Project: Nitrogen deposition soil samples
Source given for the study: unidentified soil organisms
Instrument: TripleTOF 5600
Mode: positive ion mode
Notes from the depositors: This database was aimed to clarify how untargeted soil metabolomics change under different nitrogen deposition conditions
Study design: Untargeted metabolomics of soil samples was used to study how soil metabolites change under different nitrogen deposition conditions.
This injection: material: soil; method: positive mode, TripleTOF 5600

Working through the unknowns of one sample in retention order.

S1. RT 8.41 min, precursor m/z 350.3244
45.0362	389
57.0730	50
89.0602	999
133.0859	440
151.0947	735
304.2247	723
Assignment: Ion C19H44NO4+, likely [M+NH4]+ of C19H40O4; structure open. Much of the strong signal is not assigned to this ion.

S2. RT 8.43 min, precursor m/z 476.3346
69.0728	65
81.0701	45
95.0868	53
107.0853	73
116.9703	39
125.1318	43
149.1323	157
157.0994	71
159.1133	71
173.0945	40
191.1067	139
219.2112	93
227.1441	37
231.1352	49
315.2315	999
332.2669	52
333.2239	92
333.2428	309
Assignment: Tentatively Chaxine B, CC(C)C(C)C=CC(C)C1CCC2C(=CC(=O)OC3(C)CCC(O)CC3=O)C(=O)CCC21C or a related isomer (C28H42O5, [M+NH4]+).
Possible structures for C28H42O5 [M+NH4]+ (probability): Chaxine B, CC(C)C(C)C=CC(C)C1CCC2C(=CC(=O)OC3(C)CCC(O)CC3=O)C(=O)CCC21C: 0.41; CC(C)C(C)C=CC(C)C1CCC2C(=CC(=O)OC3CCC(C)(O)C(=O)C3)C(=O)CCC21C: 0.06; not listed: 0.53
Peak assignments: 333.2428 = C21H33O3+; 315.2315 = C21H31O2+; 219.2112 = C16H27+; 191.1067 = C12H15O2+; 157.0994 = C12H13+; 149.1323 = C11H17+; 125.1318 = C9H17+; 107.0853 = C8H11+; 95.0868 = C7H11+; 81.0701 = C6H9+

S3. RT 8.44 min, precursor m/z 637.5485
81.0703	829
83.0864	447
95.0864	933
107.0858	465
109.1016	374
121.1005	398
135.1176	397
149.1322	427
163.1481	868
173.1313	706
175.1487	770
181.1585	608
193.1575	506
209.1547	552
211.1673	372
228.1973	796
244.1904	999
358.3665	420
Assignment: Best ion formula, uncertain: C38H73N2O5+. This scan alone may not settle the call.
Peak assignments: 358.3665 = C22H48NO2+; 244.1904 = C13H26NO3+; 228.1973 = C13H26NO2+; 211.1673 = C13H23O2+; 209.1547 = C13H21O2+; 193.1575 = C13H21O+; 181.1585 = C12H21O+; 175.1487 = C13H19+; 173.1313 = C13H17+; 163.1481 = C12H19+; 149.1322 = C11H17+; 135.1176 = C10H15+; 121.1005 = C9H13+; 109.1016 = C8H13+; 107.0858 = C8H11+; 95.0864 = C7H11+; 83.0864 = C6H11+; 81.0703 = C6H9+

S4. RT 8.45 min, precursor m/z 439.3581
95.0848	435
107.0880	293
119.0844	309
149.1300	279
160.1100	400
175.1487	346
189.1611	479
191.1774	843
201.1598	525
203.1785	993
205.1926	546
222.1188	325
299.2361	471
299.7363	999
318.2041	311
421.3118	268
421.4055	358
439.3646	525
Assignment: Composition C30H47O2+; not identified further. Much of the strong signal is not assigned to this ion.

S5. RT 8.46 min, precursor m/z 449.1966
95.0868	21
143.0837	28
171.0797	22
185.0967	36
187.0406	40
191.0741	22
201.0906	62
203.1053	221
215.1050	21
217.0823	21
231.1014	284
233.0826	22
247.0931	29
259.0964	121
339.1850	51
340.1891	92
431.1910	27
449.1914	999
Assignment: Composition C27H29O6+; not identified further. This scan alone may not settle the call.
Peak assignments: 449.1914 = precursor; 259.0964 = C15H15O4+; 233.0826 = C13H13O4+; 231.1014 = C14H15O3+; 215.1050 = C14H15O2+; 203.1053 = C13H15O2+; 201.0906 = C13H13O2+; 187.0406 = C11H7O3+; 185.0967 = C13H13O+; 171.0797 = C12H11O+; 95.0868 = C7H11+

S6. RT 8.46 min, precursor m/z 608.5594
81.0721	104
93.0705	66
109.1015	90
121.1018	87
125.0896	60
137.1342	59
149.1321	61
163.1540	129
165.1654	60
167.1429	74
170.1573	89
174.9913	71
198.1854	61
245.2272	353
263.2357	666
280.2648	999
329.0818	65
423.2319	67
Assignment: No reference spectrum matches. Ranked ion formulas (unconfirmed): C38H74NO4+ (score 0.76, explains 72%). Under C38H74NO4+: peaks explained: 280.2648 C18H34NO+, 263.2357 C18H31O+, 245.2272 C18H29+, 198.1854 C12H24NO+, 167.1429 C11H19O+, 165.1654 C12H21+, 149.1321 C11H17+, 137.1342 C10H17+, 121.1018 C9H13+, 109.1015 C8H13+, 93.0705 C7H9+.

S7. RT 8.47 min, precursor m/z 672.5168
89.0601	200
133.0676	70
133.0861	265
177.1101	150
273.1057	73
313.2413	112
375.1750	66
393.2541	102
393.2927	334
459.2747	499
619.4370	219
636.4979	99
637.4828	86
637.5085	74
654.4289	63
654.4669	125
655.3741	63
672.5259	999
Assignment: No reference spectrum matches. No formula scored well. Losses from the precursor: H2O + NH3 to 637.4828, 2 H2O to 636.4979. Fragments with one fitting formula: 89.0601 C4H9O2+.

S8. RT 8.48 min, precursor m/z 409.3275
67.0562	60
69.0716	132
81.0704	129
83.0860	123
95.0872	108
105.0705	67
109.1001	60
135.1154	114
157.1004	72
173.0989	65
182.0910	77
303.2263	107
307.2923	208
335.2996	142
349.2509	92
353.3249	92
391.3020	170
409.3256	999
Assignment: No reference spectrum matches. No formula scored well. Fragments with one fitting formula: 105.0705 C8H9+, 95.0872 C7H11+, 83.0860 C6H11+, 81.0704 C6H9+, 69.0716 C5H9+.
